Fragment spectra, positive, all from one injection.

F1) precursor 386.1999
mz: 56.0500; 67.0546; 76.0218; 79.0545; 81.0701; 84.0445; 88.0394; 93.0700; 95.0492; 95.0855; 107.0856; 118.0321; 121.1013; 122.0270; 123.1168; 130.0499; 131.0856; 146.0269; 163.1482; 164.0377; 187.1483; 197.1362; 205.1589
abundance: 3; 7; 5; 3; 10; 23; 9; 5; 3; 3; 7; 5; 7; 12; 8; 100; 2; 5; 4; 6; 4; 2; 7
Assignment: Ion C19H32NO5S+, likely [M+H]+ of C19H31NO5S; structure open. Class: Carboxylic acids and derivatives. Retention 5.5 min.
Peak assignments: 67.0546 C5H7+; 76.0218 C2H6NS+; 81.0701 C6H9+; 84.0445 C4H6NO+; 88.0394 C3H6NO2+; 93.0700 C7H9+; 107.0856 C8H11+; 118.0321 C4H8NOS+; 121.1013 C9H13+; 122.0270 C3H8NO2S+; 123.1168 C9H15+; 130.0499 C5H8NO3+; 146.0269 C5H8NO2S+; 163.1482 C12H19+; 164.0377 C5H10NO3S+; 205.1589 C14H21O+ (C5H11NO4S lost)

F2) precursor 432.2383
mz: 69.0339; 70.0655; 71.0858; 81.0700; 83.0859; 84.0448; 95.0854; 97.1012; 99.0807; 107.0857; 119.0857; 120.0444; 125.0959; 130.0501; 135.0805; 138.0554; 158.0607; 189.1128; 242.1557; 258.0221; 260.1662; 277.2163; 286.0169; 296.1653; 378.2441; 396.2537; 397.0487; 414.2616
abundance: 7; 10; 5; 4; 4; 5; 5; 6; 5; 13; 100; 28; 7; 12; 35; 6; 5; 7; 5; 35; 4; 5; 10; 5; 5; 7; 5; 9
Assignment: Tentative composition C24H34NO6+. This scan alone may not settle the call. Retention 5.5 min.
Peak assignments: 69.0339 C4H5O+; 70.0655 C4H8N+; 71.0858 C5H11+; 84.0448 C4H6NO+; 95.0854 C7H11+; 97.1012 C7H13+; 99.0807 C6H11O+; 107.0857 C8H11+; 119.0857 C9H11+; 120.0444 C7H6NO+; 125.0959 C8H13O+; 130.0501 C5H8NO3+; 135.0805 C9H11O+; 138.0554 C7H8NO2+; 158.0607 C10H8NO+; 189.1128 C9H17O4+; 277.2163 C18H29O2+ (C6H5NO4 lost); 296.1653 C19H22NO2+ (C5H12O4 lost)

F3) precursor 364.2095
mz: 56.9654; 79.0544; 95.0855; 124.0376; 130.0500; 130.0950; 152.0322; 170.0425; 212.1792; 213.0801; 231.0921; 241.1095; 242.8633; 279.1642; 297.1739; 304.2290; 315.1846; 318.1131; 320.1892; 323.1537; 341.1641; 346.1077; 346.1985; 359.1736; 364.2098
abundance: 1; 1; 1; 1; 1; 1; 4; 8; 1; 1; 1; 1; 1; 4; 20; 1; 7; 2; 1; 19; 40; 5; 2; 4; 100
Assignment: Ion formula C18H31NNaO5+; adduct and structure open. Another ion of the same compound would help confirm this. Retention 5.6 min.

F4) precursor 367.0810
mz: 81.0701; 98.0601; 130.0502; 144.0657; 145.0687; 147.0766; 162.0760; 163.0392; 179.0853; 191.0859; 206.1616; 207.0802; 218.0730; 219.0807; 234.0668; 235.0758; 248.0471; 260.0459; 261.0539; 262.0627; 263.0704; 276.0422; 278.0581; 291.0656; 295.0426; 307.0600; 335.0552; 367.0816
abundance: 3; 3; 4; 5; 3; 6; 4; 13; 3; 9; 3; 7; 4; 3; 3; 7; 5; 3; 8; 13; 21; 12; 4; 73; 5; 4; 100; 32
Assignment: Ion C20H15O7+, likely [M+H]+ of C20H14O7; structure open. Retention 5.6 min.
Peak assignments: 163.0392 C9H7O3+; 191.0859 C15H11+ (C5H4O7 lost); 207.0802 C15H11O+ (C5H4O6 lost); 235.0758 C16H11O2+ (C4H4O5 lost); 261.0539 C17H9O3+ (C3H6O4 lost); 262.0627 C17H10O3+•; 263.0704 C17H11O3+ (C3H4O4 lost); 291.0656 C18H11O4+ (C2H4O3 lost); 335.0552 C19H11O6+ (CH4O lost); 367.0816 C20H15O7+ precursor

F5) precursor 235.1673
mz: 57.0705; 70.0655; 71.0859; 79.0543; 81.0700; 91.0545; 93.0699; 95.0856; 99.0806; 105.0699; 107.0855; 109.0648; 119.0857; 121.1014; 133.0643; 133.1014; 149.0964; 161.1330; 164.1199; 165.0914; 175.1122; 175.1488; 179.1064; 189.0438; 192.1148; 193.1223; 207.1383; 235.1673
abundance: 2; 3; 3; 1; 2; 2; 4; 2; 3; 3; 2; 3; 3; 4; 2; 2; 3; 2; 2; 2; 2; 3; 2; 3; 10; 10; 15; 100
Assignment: Fragments with one fitting formula: 161.1330 C12H17+, 109.0648 C7H9O+, 107.0855 C8H11+, 105.0699 C8H9+, 99.0806 C6H11O+, 95.0856 C7H11+, 81.0700 C6H9+, 71.0859 C5H11+, 70.0655 C4H8N+, 57.0705 C4H9+. Often a marker: 70.0655 (proline immonium); isomers are possible. Retention 5.6 min.

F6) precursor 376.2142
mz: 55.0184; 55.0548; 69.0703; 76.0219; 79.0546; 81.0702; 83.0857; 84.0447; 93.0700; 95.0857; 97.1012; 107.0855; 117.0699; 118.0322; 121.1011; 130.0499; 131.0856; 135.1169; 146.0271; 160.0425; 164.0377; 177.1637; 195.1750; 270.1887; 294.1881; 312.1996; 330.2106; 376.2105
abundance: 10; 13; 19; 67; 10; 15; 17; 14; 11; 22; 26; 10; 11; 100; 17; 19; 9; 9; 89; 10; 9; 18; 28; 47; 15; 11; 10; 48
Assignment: Formula candidates: C18H34NO5S+ (score 0.59, explains 100%). Top candidate: [M+H]+ of C18H33NO5S. If C18H34NO5S+: fragment formulas: 330.2106 C17H32NO3S+, 312.1996 C17H30NO2S+, 294.1881 C17H28NOS+, 270.1887 C15H28NOS+, 195.1750 C13H23O+, 177.1637 C13H21+, 164.0377 C5H10NO3S+, 160.0425 C6H10NO2S+, 146.0271 C5H8NO2S+, 135.1169 C10H15+, 131.0856 C10H11+, 130.0499 C5H8NO3+, 121.1011 C9H13+, 118.0322 C4H8NOS+, 117.0699 C9H9+, 107.0855 C8H11+, 97.1012 C7H13+, 95.0857 C7H11+, 93.0700 C7H9+, 84.0447 C4H6NO+, 83.0857 C6H11+, 81.0702 C6H9+, 79.0546 C6H7+, 76.0219 C2H6NS+, 69.0703 C5H9+, 55.0548 C4H7+, 55.0184 C3H3O+. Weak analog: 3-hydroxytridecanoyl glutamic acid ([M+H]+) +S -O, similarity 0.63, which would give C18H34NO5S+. Retention 5.7 min.

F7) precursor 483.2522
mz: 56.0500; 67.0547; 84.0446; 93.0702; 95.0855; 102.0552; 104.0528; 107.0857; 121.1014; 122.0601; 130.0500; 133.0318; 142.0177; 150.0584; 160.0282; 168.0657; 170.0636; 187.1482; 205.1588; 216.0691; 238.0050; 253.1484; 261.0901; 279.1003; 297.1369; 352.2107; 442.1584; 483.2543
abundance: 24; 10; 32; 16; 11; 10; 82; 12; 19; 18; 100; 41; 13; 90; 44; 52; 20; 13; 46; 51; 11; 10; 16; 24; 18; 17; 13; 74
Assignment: Ion C24H39N2O6S+, likely [M+H]+ of C24H38N2O6S; structure open. Class: Carboxylic acids and derivatives. Retention 5.7 min.
Peak assignments: 56.0500 C3H6N+; 67.0547 C5H7+; 84.0446 C4H6NO+; 93.0702 C7H9+; 95.0855 C7H11+; 102.0552 C4H8NO2+; 104.0528 C4H10NS+; 107.0857 C8H11+; 121.1014 C9H13+; 122.0601 C7H8NO+; 130.0500 C5H8NO3+; 133.0318 C5H9O2S+; 142.0177 C2H8NO4S+; 150.0584 C5H12NO2S+; 168.0657 C8H10NO3+; 170.0636 C8H12NOS+; 187.1482 C14H19+; 205.1588 C14H21O+; 216.0691 C9H14NO3S+; 238.0050 C9H6N2O4S+•; 261.0901 C10H17N2O4S+; 279.1003 C10H19N2O5S+; 297.1369 C12H25O6S+ (C12H14N2 lost); 352.2107 C23H30NS+ (CH9NO6 lost); 483.2543 C24H39N2O6S+ precursor
Chance of each structure for C24H38N2O6S [M+H]+: 0.12 CCCCCCCC=CC=CC=CC(=O)NC(CCC(=O)NC(CCSC)C(=O)O)C(=O)O (in silico); 0.04 CCCCCCCC=CC=CC=CC(=O)NC(CCC(=O)O)C(=O)NC(CCSC)C(=O)O (in silico); 0.84 other

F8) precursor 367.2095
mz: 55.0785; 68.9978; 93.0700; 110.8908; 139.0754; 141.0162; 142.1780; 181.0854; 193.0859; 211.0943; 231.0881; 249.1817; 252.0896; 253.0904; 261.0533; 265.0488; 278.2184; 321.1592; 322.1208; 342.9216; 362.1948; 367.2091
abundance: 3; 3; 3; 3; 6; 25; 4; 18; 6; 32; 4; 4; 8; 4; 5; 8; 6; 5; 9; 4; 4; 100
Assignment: Tentative composition C18H32NaO6+. Retention 5.7 min.
Peak assignments: 68.9978 C3HO2+; 93.0700 C7H9+; 139.0754 C8H11O2+; 141.0162 C4H6NaO4+; 181.0854 C10H13O3+ (C8H19NaO3 lost); 193.0859 C11H13O3+ (C7H19NaO3 lost); 211.0943 C9H16NaO4+ (C9H16O2 lost); 249.1817 C14H26NaO2+ (C4H6O4 lost); 367.2091 C18H32NaO6+ precursor

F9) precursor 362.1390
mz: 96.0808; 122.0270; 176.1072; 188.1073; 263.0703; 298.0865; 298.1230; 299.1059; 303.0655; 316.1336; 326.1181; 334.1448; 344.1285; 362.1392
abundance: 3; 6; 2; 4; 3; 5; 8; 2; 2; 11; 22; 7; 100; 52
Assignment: Ion C22H20NO4+, likely [M+H]+ of C22H19NO4; structure open. Retention 5.8 min.
Peak assignments: 188.1073 C12H14NO+ (C10H6O3 lost); 298.0865 C20H12NO2+ (C2H8O2 lost); 298.1230 C21H16NO+ (CH2O2 + H2O lost); 316.1336 C21H18NO2+ (CH2O2 lost); 326.1181 C22H16NO2+ (2 H2O lost); 334.1448 C21H20NO3+ (CO lost); 344.1285 C22H18NO3+ (H2O lost); 362.1392 C22H20NO4+ precursor

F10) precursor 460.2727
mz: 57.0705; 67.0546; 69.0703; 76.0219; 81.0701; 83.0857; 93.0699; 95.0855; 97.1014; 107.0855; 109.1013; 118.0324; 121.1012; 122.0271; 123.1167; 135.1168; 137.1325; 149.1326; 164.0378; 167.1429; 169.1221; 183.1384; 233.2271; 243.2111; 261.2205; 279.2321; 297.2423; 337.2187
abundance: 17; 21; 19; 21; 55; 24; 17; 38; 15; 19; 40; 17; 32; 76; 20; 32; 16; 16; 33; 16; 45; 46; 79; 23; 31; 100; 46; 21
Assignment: Ion C23H42NO6S+, likely [M+H]+ of C23H41NO6S; structure open. Retention 5.8 min.
Peak assignments: 57.0705 C4H9+; 67.0546 C5H7+; 69.0703 C5H9+; 76.0219 C2H6NS+; 81.0701 C6H9+; 83.0857 C6H11+; 93.0699 C7H9+; 95.0855 C7H11+; 97.1014 C7H13+; 107.0855 C8H11+; 109.1013 C8H13+; 118.0324 C4H8NOS+; 121.1012 C9H13+; 122.0271 C3H8NO2S+; 123.1167 C9H15+; 135.1168 C10H15+; 137.1325 C10H17+; 149.1326 C11H17+; 164.0378 C5H10NO3S+; 167.1429 C11H19O+; 169.1221 C10H17O2+; 183.1384 C11H19O2+; 233.2271 C17H29+; 243.2111 C18H27+; 279.2321 C18H31O2+ (C5H11NO4S lost); 297.2423 C18H33O3+ (C5H9NO3S lost); 337.2187 C20H33O2S+ (C3H9NO4 lost)

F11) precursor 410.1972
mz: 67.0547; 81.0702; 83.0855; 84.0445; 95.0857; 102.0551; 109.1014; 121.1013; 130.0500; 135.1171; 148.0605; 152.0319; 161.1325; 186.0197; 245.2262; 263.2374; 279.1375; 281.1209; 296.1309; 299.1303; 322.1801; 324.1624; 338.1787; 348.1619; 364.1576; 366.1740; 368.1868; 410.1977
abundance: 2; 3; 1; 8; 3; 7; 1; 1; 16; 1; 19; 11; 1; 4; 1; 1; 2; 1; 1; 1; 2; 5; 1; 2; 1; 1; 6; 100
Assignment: Ion C19H33NNaO5S+, likely [M+Na]+ of C19H33NO5S; structure open. Class: Carboxylic acids and derivatives. Another ion of the same compound would help confirm this. Retention 5.8 min.
Peak assignments: 67.0547 C5H7+; 81.0702 C6H9+; 84.0445 C4H6NO+; 95.0857 C7H11+; 102.0551 C4H8NO2+; 109.1014 C8H13+; 130.0500 C5H8NO3+; 148.0605 C5H10NO4+; 152.0319 C5H7NNaO3+; 245.2262 C18H29+ (CH4NNaO5S lost); 263.2374 C18H31O+ (CH2NNaO4S lost); 281.1209 C15H21O3S+ (C4H12NNaO2 lost); 324.1624 C17H26NO3S+ (C2H7NaO2 lost); 338.1787 C18H28NO3S+ (CH5NaO2 lost); 368.1868 C17H31NNaO4S+ (C2H2O lost); 410.1977 C19H33NNaO5S+ precursor

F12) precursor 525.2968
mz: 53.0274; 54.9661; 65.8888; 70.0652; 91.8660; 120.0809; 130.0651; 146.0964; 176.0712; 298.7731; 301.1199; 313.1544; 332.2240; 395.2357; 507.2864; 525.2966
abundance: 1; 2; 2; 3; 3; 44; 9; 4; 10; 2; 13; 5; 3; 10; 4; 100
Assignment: Fragments with one fitting formula: 146.0964 C10H12N+, 130.0651 C9H8N+, 120.0809 C8H10N+, 70.0652 C4H8N+. Often a marker: 130.0651 (indole methylene), 120.0809 (phenylalanine immonium); isomers are possible. Retention 5.9 min.

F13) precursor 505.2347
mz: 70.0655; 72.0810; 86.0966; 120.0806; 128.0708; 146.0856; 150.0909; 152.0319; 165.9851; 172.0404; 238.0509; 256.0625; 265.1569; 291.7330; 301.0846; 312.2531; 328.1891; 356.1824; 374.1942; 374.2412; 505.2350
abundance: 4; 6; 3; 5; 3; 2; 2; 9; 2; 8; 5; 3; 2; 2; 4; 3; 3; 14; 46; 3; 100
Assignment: Tentative composition C24H38N2NaO6S+. Another ion of the same compound would help confirm this. Retention 5.9 min.
Peak assignments: 70.0655 C4H8N+; 72.0810 C4H10N+; 86.0966 C5H12N+; 120.0806 C8H10N+; 128.0708 C6H10NO2+; 150.0909 C9H12NO+; 152.0319 C5H7NNaO3+; 256.0625 C9H15NNaO4S+; 265.1569 C17H22NaO+; 301.0846 C12H17N2O5S+; 312.2531 C18H34NO3+ (C6H4NNaO3S lost); 328.1891 C18H27NNaO3+ (C6H11NO3S lost); 356.1824 C19H27NNaO4+ (C5H11NO2S lost); 374.1942 C19H29NNaO5+ (C5H9NOS lost); 505.2350 C24H38N2NaO6S+ precursor

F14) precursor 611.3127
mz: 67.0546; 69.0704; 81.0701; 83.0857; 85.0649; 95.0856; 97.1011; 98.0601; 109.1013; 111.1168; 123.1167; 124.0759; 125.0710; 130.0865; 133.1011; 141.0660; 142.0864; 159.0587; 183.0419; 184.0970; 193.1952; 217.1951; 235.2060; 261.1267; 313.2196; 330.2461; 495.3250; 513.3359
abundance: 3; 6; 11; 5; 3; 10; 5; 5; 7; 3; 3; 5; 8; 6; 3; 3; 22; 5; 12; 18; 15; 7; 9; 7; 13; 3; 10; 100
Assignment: Losses from the precursor: H3PO4 to 513.3359. Fragments with one fitting formula: 142.0864 C7H12NO2+, 130.0865 C6H12NO2+, 125.0710 C6H9N2O+, 109.1013 C8H13+, 98.0601 C5H8NO+, 95.0856 C7H11+, 81.0701 C6H9+, 69.0704 C5H9+. Retention 5.9 min.

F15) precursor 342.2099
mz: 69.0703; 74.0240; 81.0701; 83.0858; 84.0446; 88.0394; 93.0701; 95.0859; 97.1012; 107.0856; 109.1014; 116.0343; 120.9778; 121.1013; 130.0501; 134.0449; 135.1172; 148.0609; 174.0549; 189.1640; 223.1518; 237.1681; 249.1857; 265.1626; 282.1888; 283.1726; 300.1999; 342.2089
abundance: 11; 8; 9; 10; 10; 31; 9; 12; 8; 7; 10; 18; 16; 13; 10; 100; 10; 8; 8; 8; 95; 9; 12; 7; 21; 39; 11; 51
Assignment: Tentative composition C18H32NO3S+. Another ion of the same compound would help confirm this. Retention 5.9 min.
Peak assignments: 69.0703 C5H9+; 74.0240 C2H4NO2+; 81.0701 C6H9+; 83.0858 C6H11+; 84.0446 C4H6NO+; 88.0394 C3H6NO2+; 93.0701 C7H9+; 95.0859 C7H11+; 97.1012 C7H13+; 107.0856 C8H11+; 109.1014 C8H13+; 116.0343 C4H6NO3+; 121.1013 C9H13+; 130.0501 C5H8NO3+; 135.1172 C10H15+; 189.1640 C14H21+ (C4H11NO3S lost); 223.1518 C14H23S+ (C4H9NO3 lost); 237.1681 C15H25S+ (C3H7NO3 lost); 249.1857 C16H25O2+ (C2H7NOS lost); 265.1626 C16H25OS+ (C2H7NO2 lost); 282.1888 C16H28NOS+ (C2H4O2 lost); 283.1726 C16H27O2S+ (C2H5NO lost); 300.1999 C16H30NO2S+ (C2H2O lost); 342.2089 C18H32NO3S+ precursor

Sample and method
Source given for the study: Bacteria
MS platform: Q Exactive
Sample metadata: treatment: iron added; strain: JB182
Data set: Cheese culture extracts 20190516
